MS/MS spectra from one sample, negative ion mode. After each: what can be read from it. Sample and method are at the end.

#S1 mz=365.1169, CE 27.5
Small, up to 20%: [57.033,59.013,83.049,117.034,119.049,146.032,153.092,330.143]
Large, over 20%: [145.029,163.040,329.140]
Neutral losses: HCl to 329.140. Ranked ion formulas (unconfirmed): C20H18ClN4O- (85% of fragment height).

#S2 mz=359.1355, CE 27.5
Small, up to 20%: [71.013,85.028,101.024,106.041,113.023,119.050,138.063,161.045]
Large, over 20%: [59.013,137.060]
Ranked ion formulas (unconfirmed): C17H19N4O5- (75% of fragment height).

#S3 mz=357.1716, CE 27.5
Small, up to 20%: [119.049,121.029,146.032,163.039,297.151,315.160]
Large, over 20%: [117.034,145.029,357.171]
Ranked ion formulas (unconfirmed): C22H21N4O- (69% of fragment height).

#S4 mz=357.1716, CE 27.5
Small, up to 20%: [118.042,119.049 [C8H7O-],121.029 [C7H5O2-],123.044 [C7H7O2-],133.029 [C8H5O2-],146.032,162.032 [C9H6O3-•],163.040 [C9H7O3-],269.119,297.151 [C19H21O3- (loss of C2H4O2)]]
Large, over 20%: [59.013,117.034 [C8H5O-],145.029 [C9H5O2-],357.172 [C21H25O5- precursor]]
Ion formula probably C21H25O5-. Confidence 0.73.

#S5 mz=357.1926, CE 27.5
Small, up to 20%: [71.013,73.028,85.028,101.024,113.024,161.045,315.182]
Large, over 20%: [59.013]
Ranked ion formulas (unconfirmed): C19H25N4O3- (88% of fragment height).

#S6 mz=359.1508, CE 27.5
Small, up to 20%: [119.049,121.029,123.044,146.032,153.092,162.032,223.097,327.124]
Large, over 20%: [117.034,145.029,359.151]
Ranked ion formulas (unconfirmed): C21H19N4O2- (81% of fragment height).

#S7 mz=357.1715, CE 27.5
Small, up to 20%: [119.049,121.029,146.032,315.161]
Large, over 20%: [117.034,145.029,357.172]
Ranked ion formulas (unconfirmed): C22H21N4O- (70% of fragment height).

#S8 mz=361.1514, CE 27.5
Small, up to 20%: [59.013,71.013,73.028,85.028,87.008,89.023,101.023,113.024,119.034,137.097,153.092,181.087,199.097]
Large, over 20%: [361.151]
Ranked ion formulas (unconfirmed): C17H21N4O5- (95% of fragment height).

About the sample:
Source given for the study: Michelia maudiae
Mass spectrometer: Q Exactive
Title: Reference metabolome of Michelia maudiae, several tissues, redundant spectra removed
